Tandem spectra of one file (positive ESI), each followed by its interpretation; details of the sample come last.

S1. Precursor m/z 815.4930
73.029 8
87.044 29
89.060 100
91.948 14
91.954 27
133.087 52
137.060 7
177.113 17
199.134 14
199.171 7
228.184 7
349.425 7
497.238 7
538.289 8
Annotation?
By mass alone: 89.060 C4H9O2+, 87.044 C4H7O2+, 73.029 C3H5O2+. Often a marker: 89.060 (polyethylene glycol unit); isomers are possible. tR 1.6 min. Collision energy 27.5.

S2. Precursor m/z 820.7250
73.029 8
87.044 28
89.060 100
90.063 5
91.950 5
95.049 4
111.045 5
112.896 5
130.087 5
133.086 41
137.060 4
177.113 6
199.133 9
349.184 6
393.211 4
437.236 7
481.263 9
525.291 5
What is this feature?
By mass alone: 89.060 C4H9O2+, 87.044 C4H7O2+, 73.029 C3H5O2+. Often a marker: 89.060 (polyethylene glycol unit); isomers are possible. The spectrum may be mixed. tR 1.2 min. Collision energy 27.5.

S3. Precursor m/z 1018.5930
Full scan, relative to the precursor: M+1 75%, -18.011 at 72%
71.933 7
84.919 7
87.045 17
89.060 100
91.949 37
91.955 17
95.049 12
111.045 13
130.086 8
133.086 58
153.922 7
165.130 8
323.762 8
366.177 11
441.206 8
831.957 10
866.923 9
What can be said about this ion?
By mass alone: 89.060 C4H9O2+, 87.045 C4H7O2+. Often a marker: 89.060 (polyethylene glycol unit); isomers are possible. tR 1.6 min. Collision energy 27.5.

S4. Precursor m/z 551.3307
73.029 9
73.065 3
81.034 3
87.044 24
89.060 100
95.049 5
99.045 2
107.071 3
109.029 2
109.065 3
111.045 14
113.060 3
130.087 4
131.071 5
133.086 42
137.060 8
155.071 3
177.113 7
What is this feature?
By mass alone: 89.060 C4H9O2+, 87.044 C4H7O2+, 73.029 C3H5O2+. Often a marker: 89.060 (polyethylene glycol unit); isomers are possible. tR 1.2 min. Collision energy 27.5.

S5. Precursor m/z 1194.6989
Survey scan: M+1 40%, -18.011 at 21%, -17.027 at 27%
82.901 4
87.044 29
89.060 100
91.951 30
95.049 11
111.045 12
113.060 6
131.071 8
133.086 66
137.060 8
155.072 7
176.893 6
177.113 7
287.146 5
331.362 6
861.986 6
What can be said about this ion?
By mass alone: 89.060 C4H9O2+, 87.044 C4H7O2+. Often a marker: 89.060 (polyethylene glycol unit); isomers are possible. tR 1.5 min. Collision energy 27.5.

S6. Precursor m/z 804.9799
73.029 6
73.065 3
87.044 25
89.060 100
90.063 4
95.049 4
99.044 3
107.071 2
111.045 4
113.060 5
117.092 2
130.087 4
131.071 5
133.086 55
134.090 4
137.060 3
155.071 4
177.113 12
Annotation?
By mass alone: 89.060 C4H9O2+, 87.044 C4H7O2+, 73.029 C3H5O2+. Often a marker: 89.060 (polyethylene glycol unit); isomers are possible. tR 1.3 min. Collision energy 27.5.

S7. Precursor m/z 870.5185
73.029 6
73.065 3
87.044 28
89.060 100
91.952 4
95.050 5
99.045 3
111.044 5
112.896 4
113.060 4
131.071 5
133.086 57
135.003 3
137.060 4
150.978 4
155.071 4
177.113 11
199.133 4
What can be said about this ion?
Likely multiply charged ion. Another ion of the same compound would help confirm this. The spectrum may be mixed. tR 1.3 min. Collision energy 27.5.

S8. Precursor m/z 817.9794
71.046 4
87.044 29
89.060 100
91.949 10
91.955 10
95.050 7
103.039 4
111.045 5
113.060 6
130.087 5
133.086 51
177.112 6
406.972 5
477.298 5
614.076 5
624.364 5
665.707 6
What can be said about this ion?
By mass alone: 89.060 C4H9O2+, 87.044 C4H7O2+. Often a marker: 89.060 (polyethylene glycol unit); isomers are possible. tR 1.6 min. Collision energy 27.5.

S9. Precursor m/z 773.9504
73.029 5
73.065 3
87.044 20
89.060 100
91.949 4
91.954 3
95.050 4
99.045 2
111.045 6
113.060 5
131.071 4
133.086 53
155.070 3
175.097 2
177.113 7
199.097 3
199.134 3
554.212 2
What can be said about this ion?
Likely multiply charged ion. Another ion of the same compound would help confirm this. The spectrum may be mixed. tR 1.4 min. Collision energy 27.5.

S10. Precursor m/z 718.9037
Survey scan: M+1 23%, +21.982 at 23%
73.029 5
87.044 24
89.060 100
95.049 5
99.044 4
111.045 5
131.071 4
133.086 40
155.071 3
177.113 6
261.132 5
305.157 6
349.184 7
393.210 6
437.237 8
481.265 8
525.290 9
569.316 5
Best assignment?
Likely multiply charged ion. Another ion of the same compound would help confirm this. tR 1.3 min. Collision energy 27.5.

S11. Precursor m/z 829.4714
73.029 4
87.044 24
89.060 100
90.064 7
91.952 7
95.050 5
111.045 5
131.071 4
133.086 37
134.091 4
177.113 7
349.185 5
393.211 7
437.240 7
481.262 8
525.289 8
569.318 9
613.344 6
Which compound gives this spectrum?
By mass alone: 89.060 C4H9O2+, 87.044 C4H7O2+. Often a marker: 89.060 (polyethylene glycol unit); isomers are possible. The spectrum may be mixed. tR 1.3 min. Collision energy 27.5.

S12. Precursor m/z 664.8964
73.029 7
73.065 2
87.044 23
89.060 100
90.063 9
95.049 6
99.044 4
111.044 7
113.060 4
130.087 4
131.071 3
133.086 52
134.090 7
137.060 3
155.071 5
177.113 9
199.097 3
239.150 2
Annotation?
By mass alone: 89.060 C4H9O2+, 87.044 C4H7O2+, 73.029 C3H5O2+. Often a marker: 89.060 (polyethylene glycol unit); isomers are possible. tR 1.2 min. Collision energy 27.5.

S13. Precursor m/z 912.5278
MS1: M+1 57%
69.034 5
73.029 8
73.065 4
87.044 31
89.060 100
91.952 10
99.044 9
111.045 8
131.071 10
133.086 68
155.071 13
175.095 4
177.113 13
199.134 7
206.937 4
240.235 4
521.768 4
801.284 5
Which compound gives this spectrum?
By mass alone: 89.060 C4H9O2+, 87.044 C4H7O2+, 73.029 C3H5O2+. Often a marker: 89.060 (polyethylene glycol unit); isomers are possible. tR 1.5 min. Collision energy 27.5.

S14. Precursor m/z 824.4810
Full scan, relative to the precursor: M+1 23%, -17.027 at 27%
69.034 7 C4H5O+
73.029 8 C3H5O2+
87.044 32 C4H7O2+
89.060 100 C4H9O2+
95.050 5 C6H7O+
99.044 13 C5H7O2+
111.044 12 C6H7O2+
113.060 3
117.092 5 C6H13O2+
130.087 4
131.071 9 C6H11O3+
133.086 58 C6H13O3+
137.060 5 C8H9O2+
155.071 11 C8H11O3+
177.113 13 C8H17O4+
199.097 4
199.134 4 C11H19O3+
215.129 4
Identity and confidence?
Ion formula probably C36H74NO19+. tR 1.4 min. Collision energy 27.5.
Chance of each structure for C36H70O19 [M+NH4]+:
  OCCOCCOCCOCCOCCOCCOCCOCCOC1COC2C(OCCOCCOCCOCCOCCOCCOCCO)COC12 (in silico), p=0.09
  OCCOCCOCCOCCOCCOCCOCCOCCOCCOC1COC2C(OCCOCCOCCOCCOCCOCCO)COC12 (in silico), p=0.03
  other, p=0.88

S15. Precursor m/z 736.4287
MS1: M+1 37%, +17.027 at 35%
69.034 7 C4H5O+
73.029 6 C3H5O2+
83.049 3
87.044 29 C4H7O2+
89.060 100 C4H9O2+
91.950 4
95.049 4
99.044 16 C5H7O2+
111.045 10 C6H7O2+
130.087 3
131.071 6 C6H11O3+
133.086 58 C6H13O3+
137.061 4
155.071 13 C8H11O3+
175.097 5 C8H15O4+
177.113 13 C8H17O4+
199.097 4
287.151 3
Annotation?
Ion C32H66NO17+, likely [M+NH4]+ of C32H62O17; structure open. tR 1.5 min. Collision energy 27.5.
Chance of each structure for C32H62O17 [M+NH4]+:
  OCCOCCOCCOCCOCCOCCOCCOC1COC2C(OCCOCCOCCOCCOCCOCCO)COC12 (in silico), p=0.12
  other, p=0.88

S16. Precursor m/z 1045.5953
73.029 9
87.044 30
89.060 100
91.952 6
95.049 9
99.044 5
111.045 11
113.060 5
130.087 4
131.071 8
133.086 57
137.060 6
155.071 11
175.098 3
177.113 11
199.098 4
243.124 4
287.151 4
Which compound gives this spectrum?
By mass alone: 89.060 C4H9O2+, 87.044 C4H7O2+, 73.029 C3H5O2+. Often a marker: 89.060 (polyethylene glycol unit); isomers are possible. tR 1.2 min. Collision energy 27.5.

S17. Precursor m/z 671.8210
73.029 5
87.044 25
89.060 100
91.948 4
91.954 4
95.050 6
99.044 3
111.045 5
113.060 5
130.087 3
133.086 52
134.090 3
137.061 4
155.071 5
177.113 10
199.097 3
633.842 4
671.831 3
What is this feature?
By mass alone: 89.060 C4H9O2+, 87.044 C4H7O2+, 73.029 C3H5O2+. Often a marker: 89.060 (polyethylene glycol unit); isomers are possible. The spectrum may be mixed. tR 1.2 min. Collision energy 27.5.

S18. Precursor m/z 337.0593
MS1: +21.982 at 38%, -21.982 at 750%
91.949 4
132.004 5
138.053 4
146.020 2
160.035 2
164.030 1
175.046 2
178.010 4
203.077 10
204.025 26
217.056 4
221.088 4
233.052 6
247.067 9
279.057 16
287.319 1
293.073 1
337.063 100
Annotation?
Unassigned. tR 1.6 min. Collision energy 27.5.

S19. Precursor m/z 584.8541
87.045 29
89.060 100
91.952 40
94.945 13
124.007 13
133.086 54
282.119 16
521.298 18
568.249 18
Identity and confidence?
By mass alone: 89.060 C4H9O2+, 87.045 C4H7O2+. Often a marker: 89.060 (polyethylene glycol unit); isomers are possible. tR 1.5 min. Collision energy 27.5.

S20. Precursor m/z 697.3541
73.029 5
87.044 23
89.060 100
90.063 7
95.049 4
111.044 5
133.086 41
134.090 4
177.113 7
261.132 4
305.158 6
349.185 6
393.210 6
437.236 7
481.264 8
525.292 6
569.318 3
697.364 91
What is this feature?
By mass alone: 89.060 C4H9O2+, 87.044 C4H7O2+. Often a marker: 89.060 (polyethylene glycol unit); isomers are possible. The spectrum may be mixed. tR 1.4 min. Collision energy 27.5.

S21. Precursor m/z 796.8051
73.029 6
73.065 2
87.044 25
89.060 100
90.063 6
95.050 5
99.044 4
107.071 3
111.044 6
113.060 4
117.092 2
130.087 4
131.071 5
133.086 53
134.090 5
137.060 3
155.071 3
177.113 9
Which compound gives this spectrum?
By mass alone: 89.060 C4H9O2+, 87.044 C4H7O2+, 73.029 C3H5O2+. Often a marker: 89.060 (polyethylene glycol unit); isomers are possible. The spectrum may be mixed. tR 1.2 min. Collision energy 27.5.

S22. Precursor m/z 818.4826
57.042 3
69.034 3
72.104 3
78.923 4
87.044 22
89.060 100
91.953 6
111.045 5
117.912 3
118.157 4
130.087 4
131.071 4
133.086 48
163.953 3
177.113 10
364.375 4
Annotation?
By mass alone: 89.060 C4H9O2+, 87.044 C4H7O2+. Often a marker: 89.060 (polyethylene glycol unit); isomers are possible. tR 1.6 min. Collision energy 27.5.

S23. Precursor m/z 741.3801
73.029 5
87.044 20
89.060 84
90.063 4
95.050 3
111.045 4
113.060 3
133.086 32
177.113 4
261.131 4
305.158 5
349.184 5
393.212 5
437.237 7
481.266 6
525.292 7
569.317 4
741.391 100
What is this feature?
Candidate ion formulas, none certain: C39H58NaO12+, score 0.14; C41H57O12+, score 0.10; C36H57N2O14+, score 0.09. By mass alone: 89.060 C4H9O2+, 87.044 C4H7O2+, 73.029 C3H5O2+. Often a marker: 89.060 (polyethylene glycol unit); isomers are possible. The spectrum may be mixed. tR 1.3 min. Collision energy 27.5.

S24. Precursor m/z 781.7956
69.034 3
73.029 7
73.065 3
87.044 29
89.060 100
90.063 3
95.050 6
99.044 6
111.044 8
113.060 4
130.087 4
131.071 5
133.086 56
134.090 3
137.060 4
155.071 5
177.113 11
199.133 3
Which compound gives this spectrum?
By mass alone: 89.060 C4H9O2+, 87.044 C4H7O2+, 73.029 C3H5O2+. Often a marker: 89.060 (polyethylene glycol unit); isomers are possible. The spectrum may be mixed. tR 1.2 min. Collision energy 27.5.

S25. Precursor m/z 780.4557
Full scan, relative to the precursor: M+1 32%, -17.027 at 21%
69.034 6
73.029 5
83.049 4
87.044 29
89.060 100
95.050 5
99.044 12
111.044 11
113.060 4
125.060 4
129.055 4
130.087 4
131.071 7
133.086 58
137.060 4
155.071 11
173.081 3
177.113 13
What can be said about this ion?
By mass alone: 89.060 C4H9O2+, 87.044 C4H7O2+, 73.029 C3H5O2+. Often a marker: 89.060 (polyethylene glycol unit); isomers are possible. tR 1.5 min. Collision energy 27.5.

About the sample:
Sample origin: Mus musculus
MS platform: Thermo Q Exactive Orbitrap
Material: blood plasma
Medium: control diet
Treatment: vehicle
Sample metadata: sample source: Plasma; diet: ctrl; chromatography: Reversed phase; Thermo Acclaim C30 (150 x 2.1mm,3um)
Data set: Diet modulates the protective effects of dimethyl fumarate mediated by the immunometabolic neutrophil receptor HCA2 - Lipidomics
